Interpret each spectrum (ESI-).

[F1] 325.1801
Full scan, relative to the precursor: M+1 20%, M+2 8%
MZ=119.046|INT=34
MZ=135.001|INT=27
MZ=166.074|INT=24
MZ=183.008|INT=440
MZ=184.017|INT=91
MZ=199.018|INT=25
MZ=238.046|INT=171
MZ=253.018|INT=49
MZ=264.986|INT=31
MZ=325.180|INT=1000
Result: Ion formula C18H29O3S-; adduct and structure open. This scan alone may not settle the call. RT 20.7 min. CE 24.

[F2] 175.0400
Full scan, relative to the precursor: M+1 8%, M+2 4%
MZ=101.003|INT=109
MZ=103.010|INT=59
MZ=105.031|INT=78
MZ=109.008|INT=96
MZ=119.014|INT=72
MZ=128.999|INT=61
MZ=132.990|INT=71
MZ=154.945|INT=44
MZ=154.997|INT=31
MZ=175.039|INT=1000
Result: Ion formula C10H7O3-; adduct and structure open. This scan alone may not settle the call. RT 20.7 min. CE 12.

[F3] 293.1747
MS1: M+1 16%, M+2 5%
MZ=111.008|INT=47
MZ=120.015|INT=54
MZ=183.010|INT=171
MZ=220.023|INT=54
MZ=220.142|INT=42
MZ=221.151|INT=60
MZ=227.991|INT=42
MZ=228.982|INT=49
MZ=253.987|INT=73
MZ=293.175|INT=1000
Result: Best ion formula, uncertain: C17H25O4-. This scan alone may not settle the call. RT 21.0 min. CE 21.

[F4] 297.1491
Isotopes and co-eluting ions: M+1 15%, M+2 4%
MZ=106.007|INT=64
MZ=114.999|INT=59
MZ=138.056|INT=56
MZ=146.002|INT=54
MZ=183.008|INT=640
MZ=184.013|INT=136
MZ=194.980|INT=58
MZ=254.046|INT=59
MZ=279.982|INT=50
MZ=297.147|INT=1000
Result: Ion formula C19H21O3-; adduct and structure open. This scan alone may not settle the call. RT 21.0 min. CE 21.

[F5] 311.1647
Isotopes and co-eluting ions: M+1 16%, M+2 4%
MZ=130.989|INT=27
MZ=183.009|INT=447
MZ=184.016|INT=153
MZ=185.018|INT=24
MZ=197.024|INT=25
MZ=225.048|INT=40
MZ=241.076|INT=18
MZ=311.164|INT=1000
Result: Ion formula C17H27O3S-; adduct and structure open. This scan alone may not settle the call. RT 21.4 min. CE 22.

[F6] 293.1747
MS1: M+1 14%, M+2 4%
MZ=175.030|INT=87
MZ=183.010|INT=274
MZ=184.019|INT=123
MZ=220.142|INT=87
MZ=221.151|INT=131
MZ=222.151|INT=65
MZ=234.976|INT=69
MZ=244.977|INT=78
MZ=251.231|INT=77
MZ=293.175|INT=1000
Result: Best ion formula, uncertain: C17H25O4-. This scan alone may not settle the call. RT 21.4 min. CE 21.

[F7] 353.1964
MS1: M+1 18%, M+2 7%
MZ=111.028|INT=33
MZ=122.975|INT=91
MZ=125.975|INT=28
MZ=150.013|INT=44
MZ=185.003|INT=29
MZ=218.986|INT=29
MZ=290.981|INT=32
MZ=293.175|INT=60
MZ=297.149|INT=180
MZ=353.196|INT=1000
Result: Precursor loses C2H4O2 to 293.175. RT 21.5 min. CE 26.

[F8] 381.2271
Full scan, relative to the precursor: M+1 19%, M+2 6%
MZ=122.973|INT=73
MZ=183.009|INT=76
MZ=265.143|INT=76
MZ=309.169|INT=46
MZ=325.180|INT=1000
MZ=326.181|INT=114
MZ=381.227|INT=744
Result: Best ion formula, uncertain: C21H33O6-. This scan alone may not settle the call. RT 21.6 min. CE 28.

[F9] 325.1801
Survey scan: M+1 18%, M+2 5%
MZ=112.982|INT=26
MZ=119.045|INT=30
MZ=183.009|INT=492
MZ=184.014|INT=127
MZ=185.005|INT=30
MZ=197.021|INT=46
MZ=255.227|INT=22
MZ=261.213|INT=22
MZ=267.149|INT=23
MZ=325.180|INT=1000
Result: Ion formula C18H29O3S-; adduct and structure open. This scan alone may not settle the call. RT 21.6 min. CE 24.

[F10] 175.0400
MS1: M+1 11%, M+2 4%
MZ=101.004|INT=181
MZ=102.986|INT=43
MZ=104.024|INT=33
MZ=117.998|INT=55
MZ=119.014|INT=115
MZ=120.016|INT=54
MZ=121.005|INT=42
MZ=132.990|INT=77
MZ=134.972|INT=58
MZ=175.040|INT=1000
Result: Reads as calcium adduct ion (CaC4H11N2O3-). This scan alone may not settle the call. RT 21.6 min. CE 12.

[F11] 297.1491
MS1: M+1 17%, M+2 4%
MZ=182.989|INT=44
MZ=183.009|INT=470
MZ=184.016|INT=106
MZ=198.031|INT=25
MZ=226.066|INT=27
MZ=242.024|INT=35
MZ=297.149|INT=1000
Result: Ion formula C16H25O3S-; adduct and structure open. This scan alone may not settle the call. RT 22.0 min. CE 21.

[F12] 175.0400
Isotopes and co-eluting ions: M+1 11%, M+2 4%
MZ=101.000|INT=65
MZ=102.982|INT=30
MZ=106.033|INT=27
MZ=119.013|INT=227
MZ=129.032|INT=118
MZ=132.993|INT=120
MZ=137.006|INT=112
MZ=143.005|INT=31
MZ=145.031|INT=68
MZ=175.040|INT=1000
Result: Reads as calcium adduct ion (CaC4H11N2O3-). This scan alone may not settle the call. RT 22.0 min. CE 12.

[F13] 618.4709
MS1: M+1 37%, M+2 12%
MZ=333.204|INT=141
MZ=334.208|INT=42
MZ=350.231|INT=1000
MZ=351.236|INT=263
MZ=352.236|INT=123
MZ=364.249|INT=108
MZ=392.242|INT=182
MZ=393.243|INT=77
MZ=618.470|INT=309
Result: Best ion formula, uncertain: C34H68NO6S-. This scan alone may not settle the call. Some main peaks are unassigned, so the spectrum may be mixed. RT 22.1 min. CE 47.

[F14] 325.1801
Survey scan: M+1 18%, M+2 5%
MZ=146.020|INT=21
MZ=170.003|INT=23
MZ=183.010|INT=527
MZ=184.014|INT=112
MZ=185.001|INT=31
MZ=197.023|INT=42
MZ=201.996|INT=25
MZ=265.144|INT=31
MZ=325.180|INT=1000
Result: Ion C18H29O3S-, likely [M-H]- of C18H30O3S; structure open. Likely class: Benzene and substituted derivatives. This scan alone may not settle the call. RT 22.2 min. CE 24.
Chance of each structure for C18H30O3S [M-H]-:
0.21 4-dodecan-6-ylbenzenesulfonic acid, CCCCCCC(CCCCC)c1ccc(S(=O)(=O)O)cc1
0.12 4-dodecan-3-ylbenzenesulfonic acid, CCCCCCCCCC(CC)c1ccc(S(=O)(=O)O)cc1
0.10 4-dodecan-5-ylbenzenesulfonic acid, CCCCCCCC(CCCC)c1ccc(S(=O)(=O)O)cc1
0.04 Dodecylbenzenesulfonic acid, CCCCCCCCCCCCc1ccc(S(=O)(=O)O)cc1
0.03 4-dodecan-4-ylbenzenesulfonic acid, CCCCCCCCC(CCC)c1ccc(S(=O)(=O)O)cc1
0.50 not listed
Peak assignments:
325.180 C18H29O3S- precursor
183.010 C8H7O3S-

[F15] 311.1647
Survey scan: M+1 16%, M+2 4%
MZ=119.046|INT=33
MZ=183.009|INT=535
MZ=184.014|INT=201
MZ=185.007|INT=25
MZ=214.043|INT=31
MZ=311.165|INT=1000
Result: Ion formula C17H27O3S-; adduct and structure open. This scan alone may not settle the call. RT 22.2 min. CE 22.

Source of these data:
Species: Homo sapiens
MS platform: Agilent 6550 QTOF
Method: HILIC negative mode
Material: follicular fluid
Clinical group: unexplained infertility
Sample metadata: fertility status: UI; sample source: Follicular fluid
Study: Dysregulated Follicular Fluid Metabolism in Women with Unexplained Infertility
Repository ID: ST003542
